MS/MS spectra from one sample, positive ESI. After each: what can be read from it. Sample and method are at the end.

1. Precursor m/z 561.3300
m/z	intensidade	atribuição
125.0962	100.0
189.1122	73.5	C9H17O4+
227.1279	73.1	C12H19O4+
83.0857	68.2	C6H11+
97.1013	59.5	C7H13+
213.1121	47.1	C11H17O4+
175.0968	44.7	C8H15O4+
111.0805	39.8	C7H11O+
107.0856	36.8	C8H11+
55.0547	31.0	C4H7+
373.2231	29.0	C19H33O7+ (loss of C9H16O4)
245.1377	28.3	C12H21O5+
355.2119	25.2	C19H31O6+
95.0857	23.4	C7H11+
93.0700	22.2	C7H9+
81.0701	21.0	C6H9+
67.0546	20.3	C5H7+
143.1066	19.7	C8H15O2+
Assignment: Tentative composition C28H49O11+. Retention 277 s.

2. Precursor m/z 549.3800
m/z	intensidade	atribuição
549.3797	100.0	precursor
300.1826	26.4
125.0962	18.6
136.1121	17.5
180.1021	15.3
257.1646	12.1
81.0701	11.4	C6H9+
83.0857	11.0	C6H11+
97.1012	10.9	C7H13+
259.1813	10.6
95.0855	10.5	C7H11+
107.0855	10.4	C8H11+
93.0700	10.0	C7H9+
109.1014	9.9	C8H13+
227.1278	9.8	C12H19O4+
299.1743	9.2
189.1121	9.1	C9H17O4+
121.1012	8.2
Assignment: Tentative composition C32H53O7+. Another ion of the same compound would help confirm this. Confidence 0.88. Retention 278 s.

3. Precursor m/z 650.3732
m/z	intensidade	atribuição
227.1280	100.0	C12H19O4+
189.1122	60.9	C9H17O4+
125.0962	60.0
97.1013	35.0	C7H13+
245.1384	21.7	C12H21O5+
109.1013	20.9	C8H13+
173.1176	16.2	C9H17O3+
202.0840	16.2
445.2426	15.2	C22H37O9+
427.2327	14.9	C22H35O8+
107.0856	13.1	C8H11+
171.1018	13.0	C9H15O3+
83.0857	12.8	C6H11+
397.2221	12.7	C21H33O7+
399.2384	12.0	C21H35O7+
67.0546	11.6	C5H7+
415.2325	10.8	C21H35O8+
153.0911	10.3	C9H13O2+
Assignment: Tentative composition C31H56NO13+. Retention 280 s.

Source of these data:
Organism or sample type: Homo sapiens
Instrument: Q Exactive
Study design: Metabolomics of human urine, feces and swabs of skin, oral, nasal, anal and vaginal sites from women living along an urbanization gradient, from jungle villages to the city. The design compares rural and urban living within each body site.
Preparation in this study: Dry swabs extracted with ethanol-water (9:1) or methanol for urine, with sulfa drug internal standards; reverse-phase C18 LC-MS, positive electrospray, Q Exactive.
Run details: method: C18 positive ESI, Q Exactive; clinical group: healthy; material: feces; extract: ethanol-water (9:1)
Project: Amerindians UrbanizationGradient
Repository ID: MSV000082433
